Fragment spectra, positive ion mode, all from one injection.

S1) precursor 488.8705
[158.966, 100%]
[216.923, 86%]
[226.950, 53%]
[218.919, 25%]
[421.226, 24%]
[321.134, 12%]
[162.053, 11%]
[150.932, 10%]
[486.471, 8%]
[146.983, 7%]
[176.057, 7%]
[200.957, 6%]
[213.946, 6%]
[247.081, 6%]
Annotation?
Likely inorganic or metal-containing ion. A better scan would help confirm this. Retention time: 621 s.

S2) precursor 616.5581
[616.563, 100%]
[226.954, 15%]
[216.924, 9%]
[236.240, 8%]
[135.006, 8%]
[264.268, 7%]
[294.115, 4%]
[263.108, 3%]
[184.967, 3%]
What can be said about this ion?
Tentative composition C40H74NO3+. A better scan would help confirm this. Retention time: 637 s.

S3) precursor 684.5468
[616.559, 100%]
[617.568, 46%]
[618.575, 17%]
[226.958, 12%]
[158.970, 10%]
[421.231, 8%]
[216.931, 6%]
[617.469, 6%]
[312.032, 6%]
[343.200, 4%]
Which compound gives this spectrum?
Likely inorganic or metal-containing ion. Retention time: 639 s.

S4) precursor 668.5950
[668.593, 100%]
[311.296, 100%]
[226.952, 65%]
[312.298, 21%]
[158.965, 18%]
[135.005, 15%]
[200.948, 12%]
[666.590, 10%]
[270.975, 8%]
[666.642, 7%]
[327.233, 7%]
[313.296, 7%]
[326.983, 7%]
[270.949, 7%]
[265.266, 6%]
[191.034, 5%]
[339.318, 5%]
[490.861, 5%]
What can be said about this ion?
Likely inorganic or metal-containing ion. Retention time: 642 s.

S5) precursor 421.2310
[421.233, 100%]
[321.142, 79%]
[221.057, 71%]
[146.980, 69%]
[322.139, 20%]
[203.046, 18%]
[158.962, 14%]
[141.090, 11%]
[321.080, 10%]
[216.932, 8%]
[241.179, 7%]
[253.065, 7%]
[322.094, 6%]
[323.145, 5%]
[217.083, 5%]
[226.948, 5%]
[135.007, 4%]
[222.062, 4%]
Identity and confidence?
Ion C18H39NaO7P+, likely [M+Na]+ of C18H39O7P; structure open. Retention time: 643 s.

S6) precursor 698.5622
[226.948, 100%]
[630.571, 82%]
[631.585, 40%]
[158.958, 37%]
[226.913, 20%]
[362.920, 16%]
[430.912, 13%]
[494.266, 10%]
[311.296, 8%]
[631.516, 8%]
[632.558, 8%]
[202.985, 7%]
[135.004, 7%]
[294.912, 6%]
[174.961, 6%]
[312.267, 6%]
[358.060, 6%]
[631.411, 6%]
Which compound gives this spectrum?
Likely inorganic or metal-containing ion. A better scan would help confirm this. Retention time: 665 s.

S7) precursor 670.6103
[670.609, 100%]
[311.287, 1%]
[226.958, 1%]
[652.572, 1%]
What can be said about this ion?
Tentative composition C44H80NO3+. A better scan would help confirm this. Retention time: 690 s.

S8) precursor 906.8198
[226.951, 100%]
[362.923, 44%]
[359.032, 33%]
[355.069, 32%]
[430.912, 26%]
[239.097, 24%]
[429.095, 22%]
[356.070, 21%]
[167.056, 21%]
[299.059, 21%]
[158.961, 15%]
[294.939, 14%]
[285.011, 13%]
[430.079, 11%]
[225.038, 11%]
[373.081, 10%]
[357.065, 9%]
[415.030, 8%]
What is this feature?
Likely salt cluster ion: C13H13O26Na14+. A better scan would help confirm this. Retention time: 700 s.

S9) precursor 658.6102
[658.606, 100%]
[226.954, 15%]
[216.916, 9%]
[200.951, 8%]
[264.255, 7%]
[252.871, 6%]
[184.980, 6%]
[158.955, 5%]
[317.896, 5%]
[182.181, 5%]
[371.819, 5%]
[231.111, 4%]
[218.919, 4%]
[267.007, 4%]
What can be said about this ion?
Tentative composition C43H80NO3+. A better scan would help confirm this. Retention time: 728 s.

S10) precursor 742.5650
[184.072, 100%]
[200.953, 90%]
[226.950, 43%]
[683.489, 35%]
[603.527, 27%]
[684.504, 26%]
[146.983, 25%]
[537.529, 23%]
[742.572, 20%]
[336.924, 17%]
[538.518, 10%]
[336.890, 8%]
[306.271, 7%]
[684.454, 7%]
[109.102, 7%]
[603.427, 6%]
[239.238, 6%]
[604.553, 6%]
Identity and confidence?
Neutral losses: C3H9N to 683.489. Small ions: 109.102 C8H13+. Retention time: 732 s.

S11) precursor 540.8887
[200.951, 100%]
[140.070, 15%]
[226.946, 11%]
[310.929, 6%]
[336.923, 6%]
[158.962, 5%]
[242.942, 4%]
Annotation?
Likely inorganic or metal-containing ion. Retention time: 739 s.

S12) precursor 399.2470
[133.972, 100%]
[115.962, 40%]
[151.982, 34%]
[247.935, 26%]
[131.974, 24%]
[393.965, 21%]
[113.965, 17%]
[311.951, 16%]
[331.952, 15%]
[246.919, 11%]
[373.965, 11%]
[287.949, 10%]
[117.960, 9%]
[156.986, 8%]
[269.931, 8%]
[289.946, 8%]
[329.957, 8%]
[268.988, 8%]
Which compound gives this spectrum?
Tentative composition C18H40O7P+. A better scan would help confirm this. Much of the strong signal is not assigned to this ion. Retention time: 756 s.

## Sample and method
Source given for the study: animalia
Instrument: maXis
Preparation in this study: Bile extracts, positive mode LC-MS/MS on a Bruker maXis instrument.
Material: bile
Method: positive mode LC-MS/MS, maXis
Data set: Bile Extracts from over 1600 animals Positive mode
Tags: Bile Acids, Animals, Bile Salts
